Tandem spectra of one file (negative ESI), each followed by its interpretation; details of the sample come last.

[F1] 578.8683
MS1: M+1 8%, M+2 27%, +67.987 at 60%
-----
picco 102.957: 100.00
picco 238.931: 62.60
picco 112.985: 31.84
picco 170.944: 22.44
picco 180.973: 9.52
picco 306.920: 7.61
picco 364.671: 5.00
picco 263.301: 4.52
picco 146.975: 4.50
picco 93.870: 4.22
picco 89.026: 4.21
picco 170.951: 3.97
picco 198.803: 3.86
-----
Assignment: Reads as inorganic or metal-containing ion. (p = 0.80). Observed at 6.3 min. Collision energy 30.

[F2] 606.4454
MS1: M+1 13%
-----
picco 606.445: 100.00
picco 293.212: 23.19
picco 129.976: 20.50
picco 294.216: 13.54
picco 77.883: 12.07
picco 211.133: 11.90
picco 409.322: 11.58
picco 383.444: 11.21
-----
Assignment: Tentative composition C36H61O7-. What was isolated is the M+1 isotope of that ion. Observed at 6.3 min. Collision energy 30.

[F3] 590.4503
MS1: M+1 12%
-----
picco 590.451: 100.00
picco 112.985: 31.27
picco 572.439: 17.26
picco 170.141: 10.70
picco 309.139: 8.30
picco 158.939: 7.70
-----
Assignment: Losses from the precursor: H2O to 572.439. Observed at 6.3 min. Collision energy 30.

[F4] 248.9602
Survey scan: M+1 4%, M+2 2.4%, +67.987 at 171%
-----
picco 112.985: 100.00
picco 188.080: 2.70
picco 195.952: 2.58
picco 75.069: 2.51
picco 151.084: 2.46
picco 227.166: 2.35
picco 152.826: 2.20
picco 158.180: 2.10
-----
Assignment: Reads as inorganic or metal-containing ion. (p = 0.65). Observed at 6.4 min. Collision energy 30.

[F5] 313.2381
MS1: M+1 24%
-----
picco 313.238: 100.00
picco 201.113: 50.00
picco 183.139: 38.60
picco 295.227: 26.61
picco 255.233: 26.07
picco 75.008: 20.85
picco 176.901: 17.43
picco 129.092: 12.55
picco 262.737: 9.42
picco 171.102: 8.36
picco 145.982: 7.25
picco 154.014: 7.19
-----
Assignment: Likely the lipid FA 18:1;O2 (C18H34O4, [M-H]-). (p = 0.77). Observed at 6.3 min. Collision energy 30.
Peaks:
75.008 C2H3O3-
129.092 C7H13O2-
171.102 C9H15O3-
183.139 C11H19O2-
201.113 C10H17O4-
255.233 C16H31O2- (C2H2O2 lost)
295.227 C18H31O3- (H2O lost)
313.238 C18H33O4- (precursor)

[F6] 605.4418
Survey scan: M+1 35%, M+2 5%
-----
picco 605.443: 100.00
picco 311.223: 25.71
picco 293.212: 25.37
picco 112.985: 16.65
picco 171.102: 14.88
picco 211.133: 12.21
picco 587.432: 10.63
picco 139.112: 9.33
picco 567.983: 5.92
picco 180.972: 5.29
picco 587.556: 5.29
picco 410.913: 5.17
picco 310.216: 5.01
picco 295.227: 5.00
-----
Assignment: Tentative composition C36H61O7-. (p = 0.66). Observed at 6.3 min. Collision energy 30.
Chance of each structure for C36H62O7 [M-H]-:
CCCCCC1OC1CC=CCCCCCCC(OC(=O)CCCCCCCC1OC1CC1OC1CCCCC)C(=O)O (in silico) (0.07)
CCCCCC1OC1CC=CCCCCCCC(OC(CCCCCCC=CCC1OC1CCCCC)C(=O)O)C(=O)O (in silico) (0.04)
other (0.89)
Peaks:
139.112 C9H15O-
171.102 C9H15O3-
211.133 C12H19O3-
293.212 C18H29O3-
295.227 C18H31O3-
311.223 C18H31O4-
587.432 C36H59O6- (H2O lost)
605.443 C36H61O7- (precursor)

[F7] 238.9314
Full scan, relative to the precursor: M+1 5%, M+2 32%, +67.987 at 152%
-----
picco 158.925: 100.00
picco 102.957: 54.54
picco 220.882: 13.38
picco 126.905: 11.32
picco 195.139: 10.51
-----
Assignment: Reads as inorganic or metal-containing ion. This scan alone may not settle the call. (p = 0.78). Observed at 6.3 min. Collision energy 30.

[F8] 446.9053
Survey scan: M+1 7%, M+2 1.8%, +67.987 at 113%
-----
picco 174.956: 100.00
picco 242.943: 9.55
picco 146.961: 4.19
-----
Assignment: Reads as inorganic or metal-containing ion. This scan alone may not settle the call. (p = 0.78). Observed at 6.3 min. Collision energy 30.

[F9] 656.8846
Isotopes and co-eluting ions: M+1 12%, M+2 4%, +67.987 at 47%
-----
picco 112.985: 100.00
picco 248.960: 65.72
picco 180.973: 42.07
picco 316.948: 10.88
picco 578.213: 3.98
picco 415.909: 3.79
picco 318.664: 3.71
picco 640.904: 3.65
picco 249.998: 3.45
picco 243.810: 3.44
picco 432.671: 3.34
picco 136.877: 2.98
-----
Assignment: Reads as inorganic or metal-containing ion. (p = 0.80). Observed at 6.4 min. Collision energy 30.

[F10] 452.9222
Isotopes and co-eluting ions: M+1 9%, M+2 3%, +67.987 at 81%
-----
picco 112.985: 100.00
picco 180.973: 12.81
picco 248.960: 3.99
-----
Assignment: Probably not a sample metabolite as such: salt cluster ion, C7H7O14Na6-. (p = 0.96). Observed at 6.3 min. Collision energy 30.

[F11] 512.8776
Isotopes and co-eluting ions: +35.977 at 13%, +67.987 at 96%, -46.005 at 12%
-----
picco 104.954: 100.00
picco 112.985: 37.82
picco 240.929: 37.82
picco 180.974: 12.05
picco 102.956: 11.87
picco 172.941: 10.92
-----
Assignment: Reads as inorganic or metal-containing ion. (p = 0.80). Observed at 6.3 min. Collision energy 30.

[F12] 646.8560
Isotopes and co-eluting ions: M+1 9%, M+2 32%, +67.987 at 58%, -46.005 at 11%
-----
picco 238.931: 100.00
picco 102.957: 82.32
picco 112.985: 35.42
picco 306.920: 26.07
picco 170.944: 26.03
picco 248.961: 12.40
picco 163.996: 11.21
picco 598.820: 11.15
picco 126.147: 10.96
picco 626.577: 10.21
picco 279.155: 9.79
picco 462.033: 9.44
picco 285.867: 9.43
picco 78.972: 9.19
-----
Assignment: Reads as inorganic or metal-containing ion. (p = 0.80). Observed at 6.3 min. Collision energy 30.

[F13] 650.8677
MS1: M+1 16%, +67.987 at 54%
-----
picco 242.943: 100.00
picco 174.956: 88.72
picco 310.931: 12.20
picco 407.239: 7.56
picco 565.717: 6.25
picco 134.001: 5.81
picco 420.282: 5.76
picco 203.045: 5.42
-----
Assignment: Reads as inorganic or metal-containing ion. This scan alone may not settle the call. (p = 0.78). Observed at 6.3 min. Collision energy 30.

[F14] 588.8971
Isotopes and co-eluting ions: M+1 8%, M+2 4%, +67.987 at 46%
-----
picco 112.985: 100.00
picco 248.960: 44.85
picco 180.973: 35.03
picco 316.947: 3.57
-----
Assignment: Reads as inorganic or metal-containing ion. (p = 0.80). Observed at 6.3 min. Collision energy 30.

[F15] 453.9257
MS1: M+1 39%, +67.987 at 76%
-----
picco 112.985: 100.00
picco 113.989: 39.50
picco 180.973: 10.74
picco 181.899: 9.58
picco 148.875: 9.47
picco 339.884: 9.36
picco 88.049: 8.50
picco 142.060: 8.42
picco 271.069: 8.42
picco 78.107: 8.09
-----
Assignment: Reads as inorganic or metal-containing ion. (p = 0.80). Observed at 6.4 min. Collision energy 30.

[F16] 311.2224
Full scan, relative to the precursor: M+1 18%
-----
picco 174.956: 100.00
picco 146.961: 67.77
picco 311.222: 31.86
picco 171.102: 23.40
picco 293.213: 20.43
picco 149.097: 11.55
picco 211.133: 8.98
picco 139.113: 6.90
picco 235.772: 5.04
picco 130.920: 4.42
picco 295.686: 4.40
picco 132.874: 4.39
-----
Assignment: Tentative composition C18H31O4-. Much of the strong signal is not assigned to this ion. Observed at 6.4 min. Collision energy 30.

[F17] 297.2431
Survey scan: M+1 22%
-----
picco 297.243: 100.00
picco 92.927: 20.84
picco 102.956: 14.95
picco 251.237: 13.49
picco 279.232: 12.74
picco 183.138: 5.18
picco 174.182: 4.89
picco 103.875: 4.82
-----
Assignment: Tentative composition C18H33O3-. Observed at 6.4 min. Collision energy 30.

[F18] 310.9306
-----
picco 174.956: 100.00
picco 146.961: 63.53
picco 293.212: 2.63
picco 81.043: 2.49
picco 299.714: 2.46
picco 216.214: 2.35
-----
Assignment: Reads as inorganic or metal-containing ion. (p = 0.80) The spectrum may be mixed. Observed at 6.3 min. Collision energy 30.

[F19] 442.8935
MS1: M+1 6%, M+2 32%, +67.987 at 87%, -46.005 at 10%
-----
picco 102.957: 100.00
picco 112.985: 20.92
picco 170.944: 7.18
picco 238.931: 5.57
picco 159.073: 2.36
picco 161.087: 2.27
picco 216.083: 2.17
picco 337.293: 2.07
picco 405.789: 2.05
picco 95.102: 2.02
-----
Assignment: Reads as inorganic or metal-containing ion. (p = 0.80). Observed at 6.4 min. Collision energy 30.

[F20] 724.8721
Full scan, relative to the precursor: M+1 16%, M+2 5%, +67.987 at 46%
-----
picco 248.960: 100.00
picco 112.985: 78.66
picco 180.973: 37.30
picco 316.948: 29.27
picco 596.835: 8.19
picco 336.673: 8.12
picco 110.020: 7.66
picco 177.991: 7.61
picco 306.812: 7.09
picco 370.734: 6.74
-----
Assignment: Probably not a sample metabolite as such: salt cluster ion, C11H7O18F6Na8-. (p = 0.87). Observed at 6.3 min. Collision energy 30.

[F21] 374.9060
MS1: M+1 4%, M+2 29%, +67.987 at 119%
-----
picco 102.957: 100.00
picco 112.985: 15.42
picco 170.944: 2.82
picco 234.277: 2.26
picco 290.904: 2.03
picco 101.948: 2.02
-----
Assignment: Probably not a sample metabolite as such: salt cluster ion, C5H5O10ClNa5-. (p = 0.97). Observed at 6.3 min. Collision energy 30.

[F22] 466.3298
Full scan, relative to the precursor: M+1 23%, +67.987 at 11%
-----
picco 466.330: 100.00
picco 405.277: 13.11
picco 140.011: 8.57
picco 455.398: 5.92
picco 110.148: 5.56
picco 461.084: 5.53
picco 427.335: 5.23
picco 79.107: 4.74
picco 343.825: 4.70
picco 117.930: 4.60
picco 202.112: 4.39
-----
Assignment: Tentative composition C23H49NO6P-. Observed at 6.3 min. Collision energy 30.

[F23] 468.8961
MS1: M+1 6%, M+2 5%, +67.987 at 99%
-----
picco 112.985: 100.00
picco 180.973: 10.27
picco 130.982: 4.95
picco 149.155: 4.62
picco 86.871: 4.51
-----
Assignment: Reads as inorganic or metal-containing ion. (p = 0.65). Observed at 6.3 min. Collision energy 30.

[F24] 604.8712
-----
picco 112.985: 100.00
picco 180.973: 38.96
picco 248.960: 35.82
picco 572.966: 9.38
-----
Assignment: Reads as inorganic or metal-containing ion. (p = 0.80) The spectrum may be mixed. Observed at 6.3 min. Collision energy 30.

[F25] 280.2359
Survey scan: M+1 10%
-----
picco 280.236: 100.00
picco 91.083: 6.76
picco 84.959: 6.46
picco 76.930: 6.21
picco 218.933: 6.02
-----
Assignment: Tentative composition C18H31O2-. What was isolated is the M+1 isotope of that ion. Observed at 6.3 min. Collision energy 30.

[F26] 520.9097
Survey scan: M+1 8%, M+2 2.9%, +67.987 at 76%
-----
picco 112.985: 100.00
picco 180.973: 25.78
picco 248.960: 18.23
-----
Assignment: Reads as inorganic or metal-containing ion. (p = 0.80). Observed at 6.4 min. Collision energy 30.

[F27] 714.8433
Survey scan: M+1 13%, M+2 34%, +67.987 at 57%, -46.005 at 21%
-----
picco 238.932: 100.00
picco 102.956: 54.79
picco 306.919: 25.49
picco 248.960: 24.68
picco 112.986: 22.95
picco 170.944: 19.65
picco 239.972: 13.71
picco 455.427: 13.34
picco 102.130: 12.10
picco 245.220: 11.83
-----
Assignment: Probably not a sample metabolite as such: salt cluster ion, C10H10O20ClNa10-. (p = 0.77). Observed at 6.3 min. Collision energy 30.

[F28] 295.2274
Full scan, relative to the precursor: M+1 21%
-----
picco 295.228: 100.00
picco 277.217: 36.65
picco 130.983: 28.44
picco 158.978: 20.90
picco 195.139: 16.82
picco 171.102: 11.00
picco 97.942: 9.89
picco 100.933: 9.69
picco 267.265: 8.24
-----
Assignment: Ion formula C18H31O3-; adduct and structure open. Observed at 6.3 min. Collision energy 30.

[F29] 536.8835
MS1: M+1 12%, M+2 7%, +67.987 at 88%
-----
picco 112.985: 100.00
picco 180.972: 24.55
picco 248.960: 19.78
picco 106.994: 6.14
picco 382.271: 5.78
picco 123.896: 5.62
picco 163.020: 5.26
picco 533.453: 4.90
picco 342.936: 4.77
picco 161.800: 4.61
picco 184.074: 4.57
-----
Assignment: Reads as inorganic or metal-containing ion. (p = 0.80). Observed at 6.3 min. Collision energy 30.

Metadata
Organism or sample type: Helicoverpa armigera
Mass spectrometer: Thermo Fusion Tribrid Orbitrap
Study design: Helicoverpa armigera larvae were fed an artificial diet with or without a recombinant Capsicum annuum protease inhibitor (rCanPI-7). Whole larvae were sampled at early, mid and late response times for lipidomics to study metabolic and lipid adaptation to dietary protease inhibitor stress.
Sample: treatment: artificial diet (control); medium: artificial diet; time: early response (0.5-6 h); material: whole larvae; method: negative mode
Data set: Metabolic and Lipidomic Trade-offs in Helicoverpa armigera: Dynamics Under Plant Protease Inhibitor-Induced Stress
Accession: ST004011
